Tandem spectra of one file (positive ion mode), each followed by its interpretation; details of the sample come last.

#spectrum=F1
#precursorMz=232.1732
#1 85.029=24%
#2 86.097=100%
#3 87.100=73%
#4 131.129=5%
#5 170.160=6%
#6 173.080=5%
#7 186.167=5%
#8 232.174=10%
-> Ion C11H23N2O3+, likely [M+H]+ of C11H22N2O3; structure open. Likely class: Carboxylic acids and derivatives. The selected precursor is its M+1 isotope peak. It comes off at 4.9 min.

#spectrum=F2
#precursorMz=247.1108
#1 56.050=7% = C3H6N+
#2 69.071=9% = C5H9+
#3 70.066=5% = C4H8N+
#4 86.097=100% = C5H12N+
#5 88.040=68% = C3H6NO2+
#6 104.053=19% = C4H10NS+
#7 110.024=14% = C5H4NO2+
#8 113.108=10% = C6H13N2+
#9 116.071=27% = C5H10NO2+
#10 132.102=84% = C6H14NO2+
#11 141.102=33% = C7H13N2O+
#12 156.102=6% = C8H14NO2+ (C2H5NOS lost)
#13 166.086=27% = C9H12NO2+ (CH7NOS lost)
#14 183.113=10% = C9H15N2O2+ (CH4OS lost)
#15 184.097=5% = C9H14NO3+ (CH5NS lost)
#16 187.107=24% = C8H15N2O3+ (C2H4S lost)
#17 201.123=67% = C9H17N2O3+ (CH2S lost)
#18 212.091=28%
#19 229.118=13%
-> Tentatively Methionylproline, CSCCC(N)C(=O)N1CCCC1C(=O)O or a related isomer (C10H18N2O3S, [M+H]+). Likely class: Carboxylic acids and derivatives. It comes off at 4.9 min.
Candidates for C10H18N2O3S [M+H]+, with the chance of each: Methionylproline, CSCCC(N)C(=O)N1CCCC1C(=O)O, p=0.67 | other, p=0.33

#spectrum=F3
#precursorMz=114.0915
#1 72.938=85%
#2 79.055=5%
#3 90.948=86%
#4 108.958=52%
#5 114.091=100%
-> Tentative composition C6H12NO+. Some main peaks are unassigned, so the spectrum may be mixed. It comes off at 4.9 min.

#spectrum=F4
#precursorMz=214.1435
#1 82.066=11% = C5H8N+
#2 113.964=7%
#3 128.071=100% = C6H10NO2+ (C5H10O lost)
#4 168.138=7% = C10H18NO+ (CH2O2 lost)
#5 170.102=5%
#6 214.143=19% = precursor
-> Ion C11H20NO3+, likely [M+H]+ of C11H19NO3; structure open. Likely class: Carboxylic acids and derivatives. It comes off at 4.9 min.
Candidates for C11H19NO3 [M+H]+, with the chance of each: CCCC(=O)CC1CCCC(C(=O)O)N1 (in silico), p=0.12 | other, p=0.88

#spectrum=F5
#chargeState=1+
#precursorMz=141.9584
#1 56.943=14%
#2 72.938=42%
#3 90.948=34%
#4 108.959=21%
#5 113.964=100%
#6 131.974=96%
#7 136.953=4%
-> Reads as inorganic or metal-containing ion. It comes off at 5.0 min.

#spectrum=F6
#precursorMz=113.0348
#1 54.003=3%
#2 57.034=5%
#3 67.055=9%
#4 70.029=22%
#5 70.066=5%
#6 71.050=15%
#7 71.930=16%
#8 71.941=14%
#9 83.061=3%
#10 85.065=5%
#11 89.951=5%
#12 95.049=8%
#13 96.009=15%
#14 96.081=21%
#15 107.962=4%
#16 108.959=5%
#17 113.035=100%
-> [M+H]+ of C4H4N2O2, probably Uracil, O=c1cc[nH]c(=O)[nH]1. It comes off at 5.0 min.

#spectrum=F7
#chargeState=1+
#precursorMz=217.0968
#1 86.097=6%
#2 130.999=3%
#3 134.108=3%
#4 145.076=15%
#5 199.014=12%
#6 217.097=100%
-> Tentative composition C12H13N2O2+. A better scan would help confirm this. It comes off at 5.0 min.

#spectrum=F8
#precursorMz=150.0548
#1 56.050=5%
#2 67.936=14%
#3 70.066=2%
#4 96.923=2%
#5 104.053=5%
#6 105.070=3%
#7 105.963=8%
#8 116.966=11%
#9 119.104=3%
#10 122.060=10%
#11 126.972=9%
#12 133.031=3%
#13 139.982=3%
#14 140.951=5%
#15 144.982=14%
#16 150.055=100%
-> Mass differences fit CO to 122.060. Small ions: 122.060 C7H8NO+. It comes off at 5.0 min.

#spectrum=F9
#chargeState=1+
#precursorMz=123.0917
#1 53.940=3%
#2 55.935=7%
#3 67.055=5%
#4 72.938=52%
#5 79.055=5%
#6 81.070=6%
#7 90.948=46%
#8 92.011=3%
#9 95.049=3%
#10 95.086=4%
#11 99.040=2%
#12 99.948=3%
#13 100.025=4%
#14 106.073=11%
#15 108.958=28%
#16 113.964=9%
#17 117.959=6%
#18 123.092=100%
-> Tentative composition C7H11N2+. This spectrum alone may not be enough to confirm it. Some main peaks are unassigned, so the spectrum may be mixed. It comes off at 5.0 min.

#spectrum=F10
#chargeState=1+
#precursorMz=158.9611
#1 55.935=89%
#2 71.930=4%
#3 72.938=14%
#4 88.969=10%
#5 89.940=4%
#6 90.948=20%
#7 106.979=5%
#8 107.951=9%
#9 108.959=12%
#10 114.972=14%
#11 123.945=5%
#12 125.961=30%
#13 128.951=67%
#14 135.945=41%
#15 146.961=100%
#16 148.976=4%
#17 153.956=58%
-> Reads as inorganic or metal-containing ion. It comes off at 5.2 min.

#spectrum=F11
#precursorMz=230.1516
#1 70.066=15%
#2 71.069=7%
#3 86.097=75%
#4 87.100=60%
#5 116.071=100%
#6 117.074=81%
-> Small ions: 116.071 C5H10NO2+, 86.097 C5H12N+. Commonly read as 86.097 (leucine or isoleucine immonium), though other structures fit. It comes off at 5.2 min.

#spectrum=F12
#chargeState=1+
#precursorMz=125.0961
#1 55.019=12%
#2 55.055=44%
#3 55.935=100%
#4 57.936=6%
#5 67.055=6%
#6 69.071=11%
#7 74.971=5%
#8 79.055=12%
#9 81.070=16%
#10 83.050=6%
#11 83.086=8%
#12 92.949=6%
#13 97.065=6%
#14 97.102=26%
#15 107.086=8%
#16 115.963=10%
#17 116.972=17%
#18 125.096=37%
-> The ion is C8H13O+. It comes off at 5.2 min.

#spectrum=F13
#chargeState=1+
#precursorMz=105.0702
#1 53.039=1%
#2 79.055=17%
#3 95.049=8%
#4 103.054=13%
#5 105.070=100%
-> Small ions: 103.054 C8H7+, 79.055 C6H7+. It comes off at 5.3 min.

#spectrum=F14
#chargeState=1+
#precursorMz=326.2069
#1 70.066=100% = C4H8N+
#2 71.017=4%
#3 72.936=4%
#4 86.097=17% = C5H12N+
#5 92.012=8%
#6 112.068=5%
#7 116.071=17% = C5H10NO2+
#8 150.978=5%
#9 168.149=5%
#10 170.173=7%
#11 183.149=14% = C10H19N2O+
#12 211.144=18% = C11H19N2O2+
#13 213.123=89% = C10H17N2O3+
#14 326.206=24% = precursor
-> Tentatively Ile-Pro-Pro, CCC(C)C(N)C(=O)N1CCCC1C(=O)N1CCCC1C(=O)O or a related isomer (C16H27N3O4, [M+H]+). Likely class: Polypeptides. It comes off at 5.3 min.
Candidates for C16H27N3O4 [M+H]+, with the chance of each: Ile-Pro-Pro, CCC(C)C(N)C(=O)N1CCCC1C(=O)N1CCCC1C(=O)O, p=0.55 | Leu-Pro-Pro, CC(C)CC(N)C(=O)N1CCCC1C(=O)N1CCCC1C(=O)O, p=0.13 | other, p=0.32

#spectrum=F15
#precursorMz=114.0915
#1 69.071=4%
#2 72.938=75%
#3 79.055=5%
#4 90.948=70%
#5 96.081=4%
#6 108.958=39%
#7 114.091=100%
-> Tentative composition C6H12NO+. Some main peaks are unassigned, so the spectrum may be mixed. It comes off at 5.3 min.

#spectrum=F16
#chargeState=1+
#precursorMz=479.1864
#1 98.060=9% = C5H8NO+
#2 126.055=26% = C6H8NO2+
#3 138.055=100% = C7H8NO2+
#4 144.065=23% = C6H10NO3+
#5 168.065=15% = C8H10NO3+
#6 170.162=9%
#7 186.076=14% = C8H12NO4+
#8 204.087=43% = C8H14NO5+
-> [M+H-H2O]+ of C19H32N2O13; probably (NAG)(NAM)-None, CC(=O)NC1C(OC2C(CO)OC(O)C(NC(C)=O)C2OC(C)C(=O)O)OC(CO)C(O)C1O or a near isomer. Likely class: Organooxygen compounds. It comes off at 5.3 min.
Candidates, with the chance of each: (NAG)(NAM)-None, CC(=O)NC1C(OC2C(CO)OC(O)C(NC(C)=O)C2OC(C)C(=O)O)OC(CO)C(O)C1O as [M+H-H2O]+, p=0.48 | (NAG)(anNAM)-None, CC(=O)NC1C(OC2C3COC(O3)C(NC(C)=O)C2OC(C)C(=O)O)OC(CO)C(O)C1O as [M+H]+, p=0.07 | beta-MurNAc-(1->4)-GlcpNAc, CC(=O)NC1C(O)OC(CO)C(OC2OC(CO)C(O)C(OC(C)C(=O)O)C2NC(C)=O)C1O as [M+H-H2O]+, p=0.07 | CC(=O)NC1C(OC(=O)C(C)OC2C(O)C(CO)OC(O)C2NC(C)=O)OC(CO)C(O)C1O as [M+H-H2O]+, p=0.03 | other, p=0.35

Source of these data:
Acquired on: Q Exactive
Sample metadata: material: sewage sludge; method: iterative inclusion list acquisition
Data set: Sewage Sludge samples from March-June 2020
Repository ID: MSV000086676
